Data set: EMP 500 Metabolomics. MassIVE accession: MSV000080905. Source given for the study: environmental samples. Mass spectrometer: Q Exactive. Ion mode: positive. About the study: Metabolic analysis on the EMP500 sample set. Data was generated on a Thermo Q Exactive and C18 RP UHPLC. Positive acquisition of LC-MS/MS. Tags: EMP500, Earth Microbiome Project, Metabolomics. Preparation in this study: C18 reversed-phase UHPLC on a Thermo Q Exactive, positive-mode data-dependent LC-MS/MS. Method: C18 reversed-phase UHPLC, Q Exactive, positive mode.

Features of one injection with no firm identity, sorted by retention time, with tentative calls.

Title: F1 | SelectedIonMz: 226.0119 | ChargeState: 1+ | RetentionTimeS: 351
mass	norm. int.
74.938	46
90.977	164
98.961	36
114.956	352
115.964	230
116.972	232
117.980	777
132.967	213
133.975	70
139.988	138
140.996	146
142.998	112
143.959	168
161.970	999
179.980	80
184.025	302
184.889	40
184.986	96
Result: Likely inorganic or metal-containing ion.

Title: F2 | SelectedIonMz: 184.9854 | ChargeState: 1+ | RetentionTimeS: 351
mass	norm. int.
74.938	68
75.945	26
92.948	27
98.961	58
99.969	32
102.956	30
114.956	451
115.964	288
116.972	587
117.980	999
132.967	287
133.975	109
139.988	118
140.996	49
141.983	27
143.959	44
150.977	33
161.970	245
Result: Likely inorganic or metal-containing ion.

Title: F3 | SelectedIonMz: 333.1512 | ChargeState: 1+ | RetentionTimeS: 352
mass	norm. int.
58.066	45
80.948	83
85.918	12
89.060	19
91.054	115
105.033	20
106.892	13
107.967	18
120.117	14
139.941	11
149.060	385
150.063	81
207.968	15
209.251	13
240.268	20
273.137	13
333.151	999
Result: Tentatively O=COCCOCCOCCOCCOCCOCCO (C13H26O8, [M+Na]+). Likely class: Carboxylic acids and derivatives. Another ion of the same compound would help confirm this.
Annotated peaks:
- 333.151 precursor
- 149.060 C9H9O2+ (C4H17NaO6 lost)
- 105.033 C7H5O+
- 91.054 C7H7+
- 89.060 C4H9O2+

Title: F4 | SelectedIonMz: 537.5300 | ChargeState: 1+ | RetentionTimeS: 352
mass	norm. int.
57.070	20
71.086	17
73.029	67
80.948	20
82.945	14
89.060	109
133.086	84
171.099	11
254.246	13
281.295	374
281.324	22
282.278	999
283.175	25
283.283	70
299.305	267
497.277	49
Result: Low-mass fragments fit 133.086 C6H13O3+, 89.060 C4H9O2+, 73.029 C3H5O2+. No formula scored well. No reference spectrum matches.

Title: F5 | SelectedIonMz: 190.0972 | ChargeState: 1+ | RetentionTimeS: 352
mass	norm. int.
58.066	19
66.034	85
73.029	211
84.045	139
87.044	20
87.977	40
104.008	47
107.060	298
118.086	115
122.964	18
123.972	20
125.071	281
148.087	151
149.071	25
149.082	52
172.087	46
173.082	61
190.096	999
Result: Losses from the precursor: H2O to 172.087, C2H2O to 148.087. Low-mass fragments fit 107.060 C6H7N2+, 84.045 C4H6NO+, 66.034 C4H4N+, 58.066 C3H8N+. No formula scored well. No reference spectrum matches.

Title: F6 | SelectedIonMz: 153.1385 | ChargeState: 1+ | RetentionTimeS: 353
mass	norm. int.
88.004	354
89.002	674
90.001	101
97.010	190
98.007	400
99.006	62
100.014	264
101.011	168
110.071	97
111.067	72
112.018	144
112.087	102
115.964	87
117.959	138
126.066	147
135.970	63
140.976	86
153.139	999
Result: Ion formula probably C9H17N2+. A better scan would help confirm this. Some main peaks are unassigned, so the spectrum may be mixed.

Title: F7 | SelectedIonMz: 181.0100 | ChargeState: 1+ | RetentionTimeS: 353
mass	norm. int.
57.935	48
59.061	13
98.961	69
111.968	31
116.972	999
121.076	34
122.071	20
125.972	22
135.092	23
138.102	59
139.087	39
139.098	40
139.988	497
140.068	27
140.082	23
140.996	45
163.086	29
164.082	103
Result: Likely inorganic or metal-containing ion. A better scan would help confirm this.

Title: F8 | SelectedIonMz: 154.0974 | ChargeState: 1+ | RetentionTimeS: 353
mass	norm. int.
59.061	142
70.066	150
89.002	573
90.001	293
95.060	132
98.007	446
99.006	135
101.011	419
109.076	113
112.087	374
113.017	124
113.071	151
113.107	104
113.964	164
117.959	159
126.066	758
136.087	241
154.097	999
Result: Ion C7H12N3O+, likely [M+H]+ of C7H11N3O; structure open.

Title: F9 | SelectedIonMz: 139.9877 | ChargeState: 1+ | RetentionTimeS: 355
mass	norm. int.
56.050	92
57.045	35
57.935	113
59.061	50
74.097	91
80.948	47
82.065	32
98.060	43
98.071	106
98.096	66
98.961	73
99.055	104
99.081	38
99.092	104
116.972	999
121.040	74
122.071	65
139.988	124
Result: Probably not a sample metabolite as such: nickel adduct ion, NiC4H6N2+.

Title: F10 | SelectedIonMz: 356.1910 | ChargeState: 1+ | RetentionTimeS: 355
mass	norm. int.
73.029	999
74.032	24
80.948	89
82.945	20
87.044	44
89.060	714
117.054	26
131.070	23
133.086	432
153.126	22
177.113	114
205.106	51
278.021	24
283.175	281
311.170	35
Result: Ion formula probably C14H30NO9+.
Possible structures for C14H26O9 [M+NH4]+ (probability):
- O=COCCOCCOCCOCCOCCOCCOC=O (in silico), p=0.09
- O=C(O)CCOCCOCCOCCOCCOCCC(=O)O, p=0.04
- other, p=0.87
Annotated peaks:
- 283.175 C12H27O7+ (C2H3NO2 lost)
- 205.106 C9H17O5+ (C5H13NO4 lost)
- 177.113 C8H17O4+ (C6H13NO5 lost)
- 133.086 C6H13O3+
- 89.060 C4H9O2+
- 87.044 C4H7O2+
- 73.029 C3H5O2+

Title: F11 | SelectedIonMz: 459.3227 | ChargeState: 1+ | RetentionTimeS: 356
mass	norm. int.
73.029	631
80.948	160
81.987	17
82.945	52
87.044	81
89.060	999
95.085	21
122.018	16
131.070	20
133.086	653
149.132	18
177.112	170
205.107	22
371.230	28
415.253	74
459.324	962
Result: [M+Na]+ of C30H44O2; a weak lead is 2-phytyl-1,4-naphthoquinone, CC(=CCC1=CC(=O)c2ccccc2C1=O)CCCC(C)CCCC(C)CCCC(C)C or something close to it. Another ion of the same compound would help confirm this.
Annotated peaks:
- 459.324 precursor
- 87.044 C4H7O2+
- 73.029 C3H5O2+

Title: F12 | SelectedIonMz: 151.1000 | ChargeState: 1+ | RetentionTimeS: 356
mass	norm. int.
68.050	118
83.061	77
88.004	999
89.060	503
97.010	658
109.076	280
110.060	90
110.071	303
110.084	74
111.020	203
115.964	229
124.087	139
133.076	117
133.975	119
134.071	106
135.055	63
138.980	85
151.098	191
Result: Low-mass fragments fit 68.050 C4H6N+. No formula scored well. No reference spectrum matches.

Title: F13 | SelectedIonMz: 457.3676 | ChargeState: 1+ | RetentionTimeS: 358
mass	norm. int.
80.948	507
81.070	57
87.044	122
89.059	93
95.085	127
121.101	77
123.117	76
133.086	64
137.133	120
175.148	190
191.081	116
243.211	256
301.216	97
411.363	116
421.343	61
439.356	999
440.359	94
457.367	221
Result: Ion C30H49O3+, likely [M+H]+ of C30H48O3; structure open.
Possible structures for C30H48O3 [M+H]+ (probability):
- Polpunonic acid, CC1C(=O)CCC2C1(C)CCC1C2(C)CCC2(C)C3CC(C)(C(=O)O)CCC3(C)CCC12C, p=0.07
- Bryonolic acid, CC1(C(=O)O)CCC2(C)CCC3(C)C4=C(CCC3(C)C2C1)C1(C)CCC(O)C(C)(C)C1CC4, p=0.06
- other, p=0.87
Annotated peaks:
- 457.367 precursor
- 439.356 C30H47O2+ (H2O lost)
- 411.363 C29H47O+ (CH2O2 lost)
- 301.216 C20H29O2+ (C10H20O lost)
- 243.211 C18H27+
- 175.148 C13H19+
- 137.133 C10H17+
- 123.117 C9H15+
- 121.101 C9H13+
- 95.085 C7H11+
- 87.044 C4H7O2+
- 81.070 C6H9+

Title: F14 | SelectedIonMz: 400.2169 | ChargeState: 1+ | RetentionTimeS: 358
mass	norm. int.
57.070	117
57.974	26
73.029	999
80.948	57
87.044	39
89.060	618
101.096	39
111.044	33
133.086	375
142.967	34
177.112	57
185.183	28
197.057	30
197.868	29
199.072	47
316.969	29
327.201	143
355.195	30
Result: Ion formula probably C16H34NO10+.
Possible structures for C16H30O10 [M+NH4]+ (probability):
- O=C(O)CCOCCOCCOCCOCCOCCOCCC(=O)O, p=0.38
- O=COCCOCCOCCOCCOCCOCCOCCOC=O (in silico), p=0.03
- other, p=0.59
Annotated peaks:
- 327.201 C14H31O8+ (C2H3NO2 lost)
- 177.112 C8H17O4+
- 133.086 C6H13O3+
- 89.060 C4H9O2+
- 73.029 C3H5O2+
- 57.070 C4H9+

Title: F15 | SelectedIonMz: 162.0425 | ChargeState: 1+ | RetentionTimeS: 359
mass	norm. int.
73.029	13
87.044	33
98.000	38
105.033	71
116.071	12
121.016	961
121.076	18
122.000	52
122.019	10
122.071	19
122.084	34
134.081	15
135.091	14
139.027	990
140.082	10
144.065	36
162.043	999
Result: Probably not a sample metabolite as such: calcium adduct ion, CaC2H10N4O2+.

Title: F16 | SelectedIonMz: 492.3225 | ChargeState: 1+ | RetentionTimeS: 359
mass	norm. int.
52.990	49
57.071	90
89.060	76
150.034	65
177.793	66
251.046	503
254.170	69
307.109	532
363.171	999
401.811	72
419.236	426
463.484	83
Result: Tentatively bis(2,4-ditert-butylphenyl) hydrogen phosphate, CC(C)(C)c1ccc(OP(=O)(O)Oc2ccc(C(C)(C)C)cc2C(C)(C)C)c(C(C)(C)C)c1 (C28H43O4P, [M+NH4]+). Likely class: Organic phosphoric acids and derivatives.
Possible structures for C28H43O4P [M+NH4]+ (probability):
- bis(2,4-ditert-butylphenyl) hydrogen phosphate, CC(C)(C)c1ccc(OP(=O)(O)Oc2ccc(C(C)(C)C)cc2C(C)(C)C)c(C(C)(C)C)c1, p=0.62
- bis(2,6-ditert-butylphenyl) hydrogen phosphate, CC(C)(C)c1cccc(C(C)(C)C)c1OP(=O)(O)Oc1c(C(C)(C)C)cccc1C(C)(C)C, p=0.04
- bis(3,5-ditert-butylphenyl) hydrogen phosphate, CC(C)(C)c1cc(OP(=O)(O)Oc2cc(C(C)(C)C)cc(C(C)(C)C)c2)cc(C(C)(C)C)c1, p=0.03
- other, p=0.31
Annotated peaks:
- 419.236 C24H36O4P+ (C4H11N lost)
- 363.171 C20H28O4P+ (C8H19N lost)
- 307.109 C16H20O4P+ (C12H27N lost)
- 251.046 C12H12O4P+
- 57.071 C4H9+

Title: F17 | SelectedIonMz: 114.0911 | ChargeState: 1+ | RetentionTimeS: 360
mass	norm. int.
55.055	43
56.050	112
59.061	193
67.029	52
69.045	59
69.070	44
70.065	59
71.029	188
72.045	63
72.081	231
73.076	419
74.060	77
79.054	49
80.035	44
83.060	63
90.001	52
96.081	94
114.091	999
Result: Ion C6H12NO+, likely [M+H]+ of C6H11NO; structure open.

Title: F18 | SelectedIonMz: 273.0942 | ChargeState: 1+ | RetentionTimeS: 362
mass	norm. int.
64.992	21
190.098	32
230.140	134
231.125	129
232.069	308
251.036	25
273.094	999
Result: The ion is C10H18NaO7+. Another ion of the same compound would help confirm this.

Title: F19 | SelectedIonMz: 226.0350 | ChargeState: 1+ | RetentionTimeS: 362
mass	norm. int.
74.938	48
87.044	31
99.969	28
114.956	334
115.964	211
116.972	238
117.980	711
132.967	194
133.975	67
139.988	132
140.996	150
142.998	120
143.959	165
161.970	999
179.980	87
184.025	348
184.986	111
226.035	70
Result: Likely inorganic or metal-containing ion. A better scan would help confirm this.

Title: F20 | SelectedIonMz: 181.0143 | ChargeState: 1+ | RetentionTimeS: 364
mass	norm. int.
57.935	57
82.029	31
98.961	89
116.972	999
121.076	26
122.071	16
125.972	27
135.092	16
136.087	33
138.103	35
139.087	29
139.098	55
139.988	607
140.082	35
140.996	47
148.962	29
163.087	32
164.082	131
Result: Probably not a sample metabolite as such: nickel adduct ion, NiC6H9N3+.

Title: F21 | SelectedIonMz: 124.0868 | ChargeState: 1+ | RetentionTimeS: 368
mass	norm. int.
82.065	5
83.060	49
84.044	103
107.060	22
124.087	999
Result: The ion is C6H10N3+.

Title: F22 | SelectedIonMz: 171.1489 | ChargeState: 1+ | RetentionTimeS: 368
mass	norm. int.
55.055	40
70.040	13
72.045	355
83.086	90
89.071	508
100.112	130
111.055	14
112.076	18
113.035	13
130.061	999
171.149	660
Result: Ion C9H19N2O+, likely [M+H]+ of C9H18N2O; structure open.

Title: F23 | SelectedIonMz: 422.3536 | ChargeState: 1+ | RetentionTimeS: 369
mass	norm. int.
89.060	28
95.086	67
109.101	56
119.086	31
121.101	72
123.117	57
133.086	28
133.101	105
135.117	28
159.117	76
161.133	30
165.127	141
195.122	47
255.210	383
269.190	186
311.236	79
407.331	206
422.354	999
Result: Low-mass fragments fit 161.133 C12H17+, 159.117 C12H15+, 135.117 C10H15+, 133.101 C10H13+, 133.086 C6H13O3+, 123.117 C9H15+, 121.101 C9H13+, 119.086 C9H11+, 109.101 C8H13+, 95.086 C7H11+, 89.060 C4H9O2+. No formula scored well. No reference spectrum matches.

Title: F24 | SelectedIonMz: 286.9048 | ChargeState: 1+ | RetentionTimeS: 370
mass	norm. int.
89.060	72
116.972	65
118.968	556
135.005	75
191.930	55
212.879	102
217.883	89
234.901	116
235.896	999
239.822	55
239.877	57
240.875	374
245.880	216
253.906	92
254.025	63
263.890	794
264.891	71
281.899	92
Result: Likely inorganic or metal-containing ion.

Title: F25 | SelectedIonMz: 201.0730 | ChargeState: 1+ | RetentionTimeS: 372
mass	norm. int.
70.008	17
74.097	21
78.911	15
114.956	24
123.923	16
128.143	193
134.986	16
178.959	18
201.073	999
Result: No formula scored well. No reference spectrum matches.
